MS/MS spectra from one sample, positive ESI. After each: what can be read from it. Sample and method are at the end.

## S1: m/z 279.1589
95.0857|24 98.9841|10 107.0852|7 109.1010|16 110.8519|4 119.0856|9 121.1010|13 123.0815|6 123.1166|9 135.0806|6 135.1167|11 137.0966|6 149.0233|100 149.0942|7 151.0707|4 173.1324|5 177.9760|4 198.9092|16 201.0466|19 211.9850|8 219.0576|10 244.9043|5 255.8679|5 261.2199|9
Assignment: Ion C16H23O4+, likely [M+H]+ of C16H22O4; structure open. Class: Benzene and substituted derivatives. Observed at 0.1 min.
Peak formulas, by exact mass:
- 95.0857 = C7H11+
- 107.0852 = C8H11+
- 109.1010 = C8H13+
- 119.0856 = C9H11+
- 121.1010 = C9H13+
- 123.0815 = C8H11O+
- 123.1166 = C9H15+
- 135.0806 = C9H11O+
- 135.1167 = C10H15+
- 137.0966 = C9H13O+
- 149.0233 = C8H5O3+
- 173.1324 = C13H17+
Possible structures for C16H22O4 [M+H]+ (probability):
- Dibutyl phthalate, CCCCOC(=O)c1ccccc1C(=O)OCCCC 30%
- Diisobutyl phthalate, CC(C)COC(=O)c1ccccc1C(=O)OCC(C)C 7%
- not listed 63%

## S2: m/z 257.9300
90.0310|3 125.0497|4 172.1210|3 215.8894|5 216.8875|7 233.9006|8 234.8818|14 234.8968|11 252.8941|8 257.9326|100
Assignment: Reads as inorganic or metal-containing ion. Observed at 0.2 min.

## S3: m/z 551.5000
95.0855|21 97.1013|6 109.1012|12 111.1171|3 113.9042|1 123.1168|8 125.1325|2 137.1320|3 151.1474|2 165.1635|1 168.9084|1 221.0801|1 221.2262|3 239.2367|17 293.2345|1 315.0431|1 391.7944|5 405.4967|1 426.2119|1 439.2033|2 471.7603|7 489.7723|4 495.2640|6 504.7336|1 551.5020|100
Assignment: Composition C35H67O4+; not identified further. Class: Glycerolipids. Observed at 0.4 min.
Peak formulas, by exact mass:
- 95.0855 = C7H11+
- 97.1013 = C7H13+
- 109.1012 = C8H13+
- 111.1171 = C8H15+
- 123.1168 = C9H15+
- 125.1325 = C9H17+
- 137.1320 = C10H17+
- 151.1474 = C11H19+
- 165.1635 = C12H21+
- 221.2262 = C16H29+
- 239.2367 = C16H31O+
- 551.5020 = C35H67O4+ precursor

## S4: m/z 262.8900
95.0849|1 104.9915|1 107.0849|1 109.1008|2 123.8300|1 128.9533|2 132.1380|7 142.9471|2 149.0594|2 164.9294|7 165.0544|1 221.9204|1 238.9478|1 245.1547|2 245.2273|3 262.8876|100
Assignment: Reads as inorganic or metal-containing ion. This scan alone may not settle the call. Observed at 0.5 min.

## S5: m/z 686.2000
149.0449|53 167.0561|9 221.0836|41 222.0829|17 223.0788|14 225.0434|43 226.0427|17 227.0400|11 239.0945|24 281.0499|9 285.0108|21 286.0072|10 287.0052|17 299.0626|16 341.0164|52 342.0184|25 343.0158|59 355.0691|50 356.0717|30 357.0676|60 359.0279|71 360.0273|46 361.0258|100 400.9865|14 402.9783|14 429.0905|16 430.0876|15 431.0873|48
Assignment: Reads as siloxane background ion. Observed at 0.5 min.

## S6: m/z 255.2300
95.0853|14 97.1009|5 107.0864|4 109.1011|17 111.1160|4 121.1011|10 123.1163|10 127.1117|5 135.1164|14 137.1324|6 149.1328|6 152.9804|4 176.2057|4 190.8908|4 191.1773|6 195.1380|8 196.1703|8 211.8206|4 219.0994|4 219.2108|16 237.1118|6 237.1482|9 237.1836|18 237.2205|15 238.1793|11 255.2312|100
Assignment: Ion formula probably C16H31O2+. Observed at 0.7 min.
Peak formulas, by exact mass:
- 95.0853 = C7H11+
- 97.1009 = C7H13+
- 107.0864 = C8H11+
- 109.1011 = C8H13+
- 111.1160 = C8H15+
- 121.1011 = C9H13+
- 123.1163 = C9H15+
- 127.1117 = C8H15O+
- 135.1164 = C10H15+
- 137.1324 = C10H17+
- 219.2108 = C16H27+
- 237.2205 = C16H29O+
- 255.2312 = C16H31O2+ precursor

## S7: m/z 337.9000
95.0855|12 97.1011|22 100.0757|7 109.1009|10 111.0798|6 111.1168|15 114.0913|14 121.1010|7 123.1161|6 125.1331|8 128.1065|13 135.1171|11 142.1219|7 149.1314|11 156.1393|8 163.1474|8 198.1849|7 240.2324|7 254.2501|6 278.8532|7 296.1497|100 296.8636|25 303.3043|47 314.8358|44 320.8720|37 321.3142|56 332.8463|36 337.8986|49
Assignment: Low-mass fragments fit 135.1171 C10H15+, 125.1331 C9H17+, 121.1010 C9H13+, 111.1168 C8H15+, 109.1009 C8H13+, 97.1011 C7H13+, 95.0855 C7H11+. Observed at 0.8 min.

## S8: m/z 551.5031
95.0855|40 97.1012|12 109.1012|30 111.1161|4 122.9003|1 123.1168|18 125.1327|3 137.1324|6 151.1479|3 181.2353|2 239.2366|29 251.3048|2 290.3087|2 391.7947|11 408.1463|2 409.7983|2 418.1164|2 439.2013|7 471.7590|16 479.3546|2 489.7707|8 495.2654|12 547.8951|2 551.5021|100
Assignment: Composition C35H67O4+; not identified further. Class: Glycerolipids. Observed at 1.4 min.
Peak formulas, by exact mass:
- 95.0855 = C7H11+
- 97.1012 = C7H13+
- 109.1012 = C8H13+
- 111.1161 = C8H15+
- 123.1168 = C9H15+
- 125.1327 = C9H17+
- 137.1324 = C10H17+
- 151.1479 = C11H19+
- 239.2366 = C16H31O+
- 551.5021 = C35H67O4+ precursor

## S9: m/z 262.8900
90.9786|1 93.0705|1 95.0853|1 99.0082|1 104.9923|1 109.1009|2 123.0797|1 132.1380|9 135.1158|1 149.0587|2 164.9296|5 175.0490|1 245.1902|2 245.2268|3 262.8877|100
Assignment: Reads as inorganic or metal-containing ion. This scan alone may not settle the call. Observed at 1.6 min.

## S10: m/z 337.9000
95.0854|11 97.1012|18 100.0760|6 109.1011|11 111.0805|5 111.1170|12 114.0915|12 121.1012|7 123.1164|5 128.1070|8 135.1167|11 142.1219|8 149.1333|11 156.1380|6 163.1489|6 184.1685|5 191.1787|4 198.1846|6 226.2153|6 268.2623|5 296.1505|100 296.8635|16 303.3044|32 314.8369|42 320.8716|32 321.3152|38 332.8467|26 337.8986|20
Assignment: Low-mass fragments fit 135.1167 C10H15+, 121.1012 C9H13+, 111.1170 C8H15+, 109.1011 C8H13+, 97.1012 C7H13+, 95.0854 C7H11+. Observed at 1.9 min.

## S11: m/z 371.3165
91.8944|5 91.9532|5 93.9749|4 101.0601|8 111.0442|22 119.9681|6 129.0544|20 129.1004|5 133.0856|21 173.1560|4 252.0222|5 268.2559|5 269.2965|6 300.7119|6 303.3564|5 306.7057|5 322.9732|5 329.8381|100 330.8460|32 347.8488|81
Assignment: Ion formula probably C22H43O4+. This spectrum alone may not be enough to confirm it. Some main peaks are unassigned, so the spectrum may be mixed. Observed at 2.0 min.

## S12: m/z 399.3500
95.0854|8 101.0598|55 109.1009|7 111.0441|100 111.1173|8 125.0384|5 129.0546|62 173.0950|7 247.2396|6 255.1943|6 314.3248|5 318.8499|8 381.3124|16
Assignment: Low-mass fragments fit 111.1173 C8H15+, 109.1009 C8H13+, 95.0854 C7H11+. Observed at 2.1 min.

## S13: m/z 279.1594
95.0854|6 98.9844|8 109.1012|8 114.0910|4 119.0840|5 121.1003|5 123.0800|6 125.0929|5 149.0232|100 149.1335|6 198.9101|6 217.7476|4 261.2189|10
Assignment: Ion C16H23O4+, likely [M+H]+ of C16H22O4; structure open. Class: Benzene and substituted derivatives. Observed at 2.2 min.
Peak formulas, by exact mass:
- 95.0854 = C7H11+
- 109.1012 = C8H13+
- 121.1003 = C9H13+
- 123.0800 = C8H11O+
- 149.0232 = C8H5O3+
- 149.1335 = C11H17+
Possible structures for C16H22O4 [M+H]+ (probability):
- Dibutyl phthalate, CCCCOC(=O)c1ccccc1C(=O)OCCCC 30%
- Diisobutyl phthalate, CC(C)COC(=O)c1ccccc1C(=O)OCC(C)C 7%
- MEHP, CCCCC(CC)COC(=O)c1ccccc1C(=O)O 5%
- not listed 58%

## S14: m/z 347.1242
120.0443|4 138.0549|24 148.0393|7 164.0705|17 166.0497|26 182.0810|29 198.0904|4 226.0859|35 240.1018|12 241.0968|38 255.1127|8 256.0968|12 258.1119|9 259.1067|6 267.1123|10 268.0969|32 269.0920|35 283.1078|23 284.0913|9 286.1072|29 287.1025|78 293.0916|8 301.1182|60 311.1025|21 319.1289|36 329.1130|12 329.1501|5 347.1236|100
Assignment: Ion C17H19N2O6+, likely [M+H]+ of C17H18N2O6; structure open. Observed at 2.7 min.
Peak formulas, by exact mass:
- 120.0443 = C7H6NO+
- 138.0549 = C7H8NO2+
- 148.0393 = C8H6NO2+
- 164.0705 = C9H10NO2+
- 166.0497 = C8H8NO3+
- 182.0810 = C9H12NO3+
- 198.0904 = C13H12NO+
- 226.0859 = C14H12NO2+
- 240.1018 = C15H14NO2+
- 241.0968 = C14H13N2O2+
- 255.1127 = C15H15N2O2+
- 256.0968 = C15H14NO3+
- 258.1119 = C15H16NO3+
- 259.1067 = C14H15N2O3+
- 267.1123 = C16H15N2O2+
- 268.0969 = C16H14NO3+
- 269.0920 = C15H13N2O3+
- 283.1078 = C16H15N2O3+
- 284.0913 = C16H14NO4+
- 286.1072 = C16H16NO4+
- 287.1025 = C15H15N2O4+
- 293.0916 = C17H13N2O3+
- 301.1182 = C16H17N2O4+
- 311.1025 = C17H15N2O4+
- 319.1289 = C16H19N2O5+
- 329.1130 = C17H17N2O5+
- 347.1236 = C17H19N2O6+ precursor

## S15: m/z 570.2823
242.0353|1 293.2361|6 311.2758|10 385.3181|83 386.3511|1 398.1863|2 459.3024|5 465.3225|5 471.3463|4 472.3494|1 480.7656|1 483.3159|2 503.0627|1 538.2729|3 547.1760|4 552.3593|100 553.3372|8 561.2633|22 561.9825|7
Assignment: Composition C28H45NO9P+; not identified further. This scan alone may not settle the call. Some main peaks are unassigned, so the spectrum may be mixed. Observed at 2.9 min.

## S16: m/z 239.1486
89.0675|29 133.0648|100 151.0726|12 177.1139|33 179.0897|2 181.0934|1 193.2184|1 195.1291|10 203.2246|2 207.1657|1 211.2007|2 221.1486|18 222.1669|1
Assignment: Composition C10H23O6+; not identified further. This scan alone may not settle the call. Some main peaks are unassigned, so the spectrum may be mixed. Observed at 3.2 min.

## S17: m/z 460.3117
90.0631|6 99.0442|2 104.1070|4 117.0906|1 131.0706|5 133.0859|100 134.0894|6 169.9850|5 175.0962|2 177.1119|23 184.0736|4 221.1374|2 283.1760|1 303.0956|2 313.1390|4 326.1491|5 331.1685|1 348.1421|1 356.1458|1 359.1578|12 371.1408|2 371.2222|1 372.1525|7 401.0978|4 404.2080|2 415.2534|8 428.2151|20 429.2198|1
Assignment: Ion formula probably C20H46NO10+. Observed at 3.2 min.
Peak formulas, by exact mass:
- 131.0706 = C6H11O3+
- 133.0859 = C6H13O3+
- 177.1119 = C8H17O4+
- 415.2534 = C18H39O10+
Possible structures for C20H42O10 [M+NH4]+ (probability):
- OCCOCCOCCOCCOCCCCOCCOCCOCCOCCO 33%
- PEG-10EO, CCOCCOCCOCCOCCOCCOCCOCCOCCOCCO 19%
- not listed 48%

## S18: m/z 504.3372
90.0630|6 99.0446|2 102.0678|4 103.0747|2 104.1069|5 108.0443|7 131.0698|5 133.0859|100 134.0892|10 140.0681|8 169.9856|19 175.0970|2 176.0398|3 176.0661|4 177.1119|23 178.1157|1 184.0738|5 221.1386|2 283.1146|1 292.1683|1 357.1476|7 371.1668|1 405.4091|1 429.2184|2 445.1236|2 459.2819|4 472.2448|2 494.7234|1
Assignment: Ion formula probably C22H50NO11+. Observed at 3.2 min.
Peak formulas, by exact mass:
- 131.0698 = C6H11O3+
- 133.0859 = C6H13O3+
- 177.1119 = C8H17O4+
Possible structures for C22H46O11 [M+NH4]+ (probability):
- OCCOCCOCCOCCOCCCCOCCOCCOCCOCCOCCO 32%
- not listed 68%

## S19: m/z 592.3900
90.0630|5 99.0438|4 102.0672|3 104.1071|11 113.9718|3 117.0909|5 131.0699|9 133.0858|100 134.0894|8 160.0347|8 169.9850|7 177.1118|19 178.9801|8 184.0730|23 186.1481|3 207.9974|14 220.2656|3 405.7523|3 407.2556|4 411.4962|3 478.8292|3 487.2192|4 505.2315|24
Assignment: Ion formula probably C26H58NO13+. Observed at 3.2 min.
Peak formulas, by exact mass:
- 117.0909 = C6H13O2+
- 131.0699 = C6H11O3+
- 133.0858 = C6H13O3+
- 177.1118 = C8H17O4+
- 184.0730 = C9H12O4+•
Possible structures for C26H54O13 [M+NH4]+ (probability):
- OCCOCCOCCOCCOCCOCCCCOCCOCCOCCOCCOCCOCCO 29%
- not listed 71%

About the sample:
Organism: Mus musculus; MERS coronavirus
MS platform: LTQ Orbitrap Velos
Study design: Lipidomics of lungs from hDPP4 transgenic mice infected with mouse-adapted icMERS-CoV at two doses, compared with mock-infected controls, sampled on days 2, 4 and 7. The study is part of a multi-omics compendium of host responses to viral infection.
Material: lung
Strain: C57BL/6J-hDPP4
Time: day 4
Dose: 5x10^6 pfu
Treatment: icMERS-CoV MA1 infection, 5x10^6 pfu
Method: lipidomics LC-MS/MS positive mode, LTQ Orbitrap Velos, HSS T3
Project: Mouse lung lipidome response to an icMERS coronavirus MM001
